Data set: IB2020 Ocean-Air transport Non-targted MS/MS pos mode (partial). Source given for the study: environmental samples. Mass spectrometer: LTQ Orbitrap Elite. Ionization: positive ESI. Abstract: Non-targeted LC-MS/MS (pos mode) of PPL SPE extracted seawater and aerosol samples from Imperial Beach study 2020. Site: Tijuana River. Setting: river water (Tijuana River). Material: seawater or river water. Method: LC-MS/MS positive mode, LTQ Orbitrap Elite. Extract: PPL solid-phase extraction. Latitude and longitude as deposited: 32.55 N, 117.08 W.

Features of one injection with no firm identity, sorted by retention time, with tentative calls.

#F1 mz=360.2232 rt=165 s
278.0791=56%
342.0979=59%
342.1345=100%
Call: Tentative composition C14H34NO9+. Another ion of the same compound would help confirm this.

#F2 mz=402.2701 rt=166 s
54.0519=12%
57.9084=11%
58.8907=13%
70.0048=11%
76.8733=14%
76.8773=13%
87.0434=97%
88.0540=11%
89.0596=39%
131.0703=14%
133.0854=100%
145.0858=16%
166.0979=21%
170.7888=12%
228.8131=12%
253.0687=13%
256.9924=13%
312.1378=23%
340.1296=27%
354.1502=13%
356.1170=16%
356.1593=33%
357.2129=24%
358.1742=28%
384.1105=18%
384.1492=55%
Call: Tentative composition C17H40NO9+. This scan alone may not settle the call.

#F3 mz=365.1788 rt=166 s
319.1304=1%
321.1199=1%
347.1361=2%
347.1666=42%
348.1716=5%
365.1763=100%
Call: Neutral losses: H2O to 347.1666. Ranked ion formulas (unconfirmed): C20H29O4S+ (score 0.54, explains 57%). If right, neutral C20H28O4S, [M+H]+.

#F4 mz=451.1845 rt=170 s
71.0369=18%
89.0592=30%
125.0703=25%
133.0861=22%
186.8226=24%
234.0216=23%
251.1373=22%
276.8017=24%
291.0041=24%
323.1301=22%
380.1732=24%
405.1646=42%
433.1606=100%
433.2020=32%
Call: Small ions: 125.0703 C6H9N2O+, 89.0592 C4H9O2+. Commonly read as 89.0592 (polyethylene glycol unit), though other structures fit.

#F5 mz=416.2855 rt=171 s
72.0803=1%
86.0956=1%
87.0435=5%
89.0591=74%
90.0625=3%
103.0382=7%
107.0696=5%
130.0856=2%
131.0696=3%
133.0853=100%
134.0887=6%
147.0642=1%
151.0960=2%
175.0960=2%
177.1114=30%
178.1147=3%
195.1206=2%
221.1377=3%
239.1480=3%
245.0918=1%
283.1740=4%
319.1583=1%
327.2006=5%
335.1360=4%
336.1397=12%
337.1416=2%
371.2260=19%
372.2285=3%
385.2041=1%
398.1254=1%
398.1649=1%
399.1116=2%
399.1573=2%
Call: C18H42NO9+; most likely C18H38O9 as [M+NH4]+. No structure assigned. Class: Organooxygen compounds. Confidence 0.83.
Fragment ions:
- 87.0435: C4H7O2+
- 89.0591: C4H9O2+
- 103.0382: C4H7O3+
- 107.0696: C4H11O3+
- 133.0853: C6H13O3+
- 177.1114: C8H17O4+
- 327.2006: C14H31O8+ (C4H11NO lost)
- 371.2260: C16H35O9+ (C2H7N lost)
Possible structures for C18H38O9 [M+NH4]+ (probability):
- 3,6,9,12,15,18,21,24-octaoxahexacosan-1-ol, CCOCCOCCOCCOCCOCCOCCOCCOCCO (41%)
- something else (59%)

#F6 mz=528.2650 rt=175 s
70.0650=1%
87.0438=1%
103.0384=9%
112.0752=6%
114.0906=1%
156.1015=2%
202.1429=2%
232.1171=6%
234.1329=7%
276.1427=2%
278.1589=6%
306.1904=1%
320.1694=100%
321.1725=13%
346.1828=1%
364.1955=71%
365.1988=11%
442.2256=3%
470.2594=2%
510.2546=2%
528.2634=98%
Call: Small ions: 112.0752 C6H10NO+, 103.0384 C4H7O3+.

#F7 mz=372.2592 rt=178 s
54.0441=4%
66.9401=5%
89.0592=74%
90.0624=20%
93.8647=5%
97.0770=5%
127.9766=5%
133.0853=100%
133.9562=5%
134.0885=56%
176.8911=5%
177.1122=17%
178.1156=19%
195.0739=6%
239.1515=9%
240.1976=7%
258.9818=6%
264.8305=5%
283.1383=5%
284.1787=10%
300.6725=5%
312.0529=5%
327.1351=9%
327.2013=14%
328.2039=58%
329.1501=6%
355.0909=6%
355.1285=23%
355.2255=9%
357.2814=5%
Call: [M+NH4]+ of C16H34O8; best candidate, uncertain: CCOCCOCCOCCOCCOCCOCCOCCO.

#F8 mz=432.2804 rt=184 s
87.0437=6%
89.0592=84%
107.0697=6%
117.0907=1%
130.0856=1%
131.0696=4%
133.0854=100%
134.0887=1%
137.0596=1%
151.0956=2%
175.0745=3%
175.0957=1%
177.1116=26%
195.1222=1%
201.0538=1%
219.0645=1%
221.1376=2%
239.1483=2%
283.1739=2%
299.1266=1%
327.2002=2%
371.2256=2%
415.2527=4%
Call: Likely Nonaethylene glycol, OCCOCCOCCOCCOCCOCCOCCOCCOCCO (C18H38O10, [M+NH4]+). Class: Organooxygen compounds. Confidence 0.88.
Fragment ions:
- 87.0437: C4H7O2+
- 89.0592: C4H9O2+
- 107.0697: C4H11O3+
- 133.0854: C6H13O3+
- 177.1116: C8H17O4+
- 415.2527: C18H39O10+ (NH3 lost)
Possible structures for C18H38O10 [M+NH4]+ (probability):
- Nonaethylene glycol, OCCOCCOCCOCCOCCOCCOCCOCCOCCO (88%)
- something else (12%)

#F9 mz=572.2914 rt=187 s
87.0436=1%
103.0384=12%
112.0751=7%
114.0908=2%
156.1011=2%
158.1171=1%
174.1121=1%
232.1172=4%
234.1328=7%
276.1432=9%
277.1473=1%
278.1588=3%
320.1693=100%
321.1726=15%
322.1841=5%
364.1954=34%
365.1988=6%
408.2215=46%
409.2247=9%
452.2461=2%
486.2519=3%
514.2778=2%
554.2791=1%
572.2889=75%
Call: Small ions: 112.0751 C6H10NO+, 103.0384 C4H7O3+.

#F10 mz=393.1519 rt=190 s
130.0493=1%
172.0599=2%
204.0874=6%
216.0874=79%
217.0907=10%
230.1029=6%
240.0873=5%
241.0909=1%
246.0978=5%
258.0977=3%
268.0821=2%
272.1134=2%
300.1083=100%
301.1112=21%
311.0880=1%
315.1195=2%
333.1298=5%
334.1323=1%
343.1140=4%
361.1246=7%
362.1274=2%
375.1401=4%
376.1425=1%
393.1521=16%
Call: [M+H]+ of C16H20N6O6; best candidate, uncertain: COC(=O)NC(C(=O)OC)C(O)Cc1c(C)nc2n(C)c3nc[nH]c3c(=O)n12. Class: Carboxylic acids and derivatives. Confidence 0.67.
Fragment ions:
- 204.0874: C9H10N5O+
- 216.0874: C10H10N5O+
- 230.1029: C11H12N5O+
- 240.0873: C12H10N5O+
- 246.0978: C11H12N5O2+
- 300.1083: C14H14N5O3+ (C2H7NO3 lost)
- 333.1298: C14H17N6O4+ (C2H4O2 lost)
- 343.1140: C15H15N6O4+ (CH6O2 lost)
- 361.1246: C15H17N6O5+ (CH4O lost)
- 393.1521: C16H21N6O6+ (precursor)
Possible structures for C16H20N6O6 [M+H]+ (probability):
- COC(=O)NC(C(=O)OC)C(O)Cc1c(C)nc2n(C)c3nc[nH]c3c(=O)n12 (67%)
- COC(=O)NC(CC(O)c1c(C)nc2n(C)c3nc[nH]c3c(=O)n12)C(=O)OC (in silico) (3%)
- something else (30%)

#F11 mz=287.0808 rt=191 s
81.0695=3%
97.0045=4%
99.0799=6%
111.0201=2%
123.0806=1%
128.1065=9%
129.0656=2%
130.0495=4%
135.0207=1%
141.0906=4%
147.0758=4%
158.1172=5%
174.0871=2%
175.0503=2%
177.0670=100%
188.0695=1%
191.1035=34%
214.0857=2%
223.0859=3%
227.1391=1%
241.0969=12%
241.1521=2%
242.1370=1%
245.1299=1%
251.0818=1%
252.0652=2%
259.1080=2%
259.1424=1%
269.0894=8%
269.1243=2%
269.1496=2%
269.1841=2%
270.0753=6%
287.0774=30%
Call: Tentative composition C9H21O6P2+. Confidence 0.61.
Fragment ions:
- 99.0799: C6H11O+
- 177.0670: C7H14O3P+
- 287.0774: C9H21O6P2+ (precursor)
Possible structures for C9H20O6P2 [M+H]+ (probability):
- CCC1(COP(C)(=O)OC)COP(C)(=O)OC1 (24%)
- COP1(=O)OC(C)(P(=O)(OC)OC)CC1(C)C (13%)
- COP(=O)(OC)C1(P(=O)(OC)OC)CCCC1 (in silico) (5%)
- something else (58%)

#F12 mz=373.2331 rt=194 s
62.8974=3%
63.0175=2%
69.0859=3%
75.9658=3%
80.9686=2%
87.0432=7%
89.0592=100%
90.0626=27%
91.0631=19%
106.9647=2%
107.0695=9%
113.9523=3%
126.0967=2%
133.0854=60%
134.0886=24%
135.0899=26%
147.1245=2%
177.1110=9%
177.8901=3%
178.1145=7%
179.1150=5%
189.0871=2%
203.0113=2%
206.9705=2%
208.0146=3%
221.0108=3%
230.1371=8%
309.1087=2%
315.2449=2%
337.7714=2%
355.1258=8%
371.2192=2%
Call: Small ions: 133.0854 C6H13O3+, 107.0695 C4H11O3+, 89.0592 C4H9O2+, 87.0432 C4H7O2+. Commonly read as 133.0854 (polyethylene glycol unit), 89.0592 (polyethylene glycol unit), though other structures fit. Ranked ion formulas (unconfirmed): C18H33N2O6+ (score 0.32, explains 46%).

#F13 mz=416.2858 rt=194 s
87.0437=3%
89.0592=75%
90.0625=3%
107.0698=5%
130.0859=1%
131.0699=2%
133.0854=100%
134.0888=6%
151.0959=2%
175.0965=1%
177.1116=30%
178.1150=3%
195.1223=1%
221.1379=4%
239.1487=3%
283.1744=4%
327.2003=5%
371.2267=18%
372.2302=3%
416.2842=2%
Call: C18H42NO9+; most likely C18H38O9 as [M+NH4]+. No structure assigned. Class: Organooxygen compounds. Confidence 0.84.
Fragment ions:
- 89.0592: C4H9O2+
- 107.0698: C4H11O3+
- 133.0854: C6H13O3+
- 177.1116: C8H17O4+
- 283.1744: C12H27O7+
- 327.2003: C14H31O8+ (C4H11NO lost)
- 371.2267: C16H35O9+ (C2H7N lost)
- 416.2842: C18H42NO9+ (precursor)
Possible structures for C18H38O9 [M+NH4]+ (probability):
- 3,6,9,12,15,18,21,24-octaoxahexacosan-1-ol, CCOCCOCCOCCOCCOCCOCCOCCOCCO (41%)
- something else (59%)

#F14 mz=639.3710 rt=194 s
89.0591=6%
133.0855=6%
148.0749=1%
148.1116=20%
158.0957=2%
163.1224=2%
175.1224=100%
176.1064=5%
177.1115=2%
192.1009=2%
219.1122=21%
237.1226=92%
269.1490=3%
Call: Small ions: 148.1116 C10H14N+, 133.0855 C6H13O3+, 89.0591 C4H9O2+. Ranked ion formulas (unconfirmed): C29H55N2O13+ (score 0.11, explains 100%).

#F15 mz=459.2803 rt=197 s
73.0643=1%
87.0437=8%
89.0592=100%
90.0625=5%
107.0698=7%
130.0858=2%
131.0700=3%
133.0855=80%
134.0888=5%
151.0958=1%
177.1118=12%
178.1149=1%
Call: [M+H]+ of C20H42O11; best candidate, uncertain: decaethylene glycol, OCCOCCOCCOCCOCCOCCOCCOCCOCCOCCO. Class: Organooxygen compounds. Confidence 0.70.
Fragment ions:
- 87.0437: C4H7O2+
- 89.0592: C4H9O2+
- 107.0698: C4H11O3+
- 133.0855: C6H13O3+
- 177.1118: C8H17O4+
Possible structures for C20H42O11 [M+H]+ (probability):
- decaethylene glycol, OCCOCCOCCOCCOCCOCCOCCOCCOCCOCCO (70%)
- something else (30%)

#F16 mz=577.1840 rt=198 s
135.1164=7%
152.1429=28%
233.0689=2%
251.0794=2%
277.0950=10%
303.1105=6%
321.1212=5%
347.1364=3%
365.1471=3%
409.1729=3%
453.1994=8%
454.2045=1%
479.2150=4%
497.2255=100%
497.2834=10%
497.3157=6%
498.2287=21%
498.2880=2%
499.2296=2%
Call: Neutral losses: SO3 to 497.2255. Small ions: 152.1429 C10H18N+, 135.1164 C10H15+.
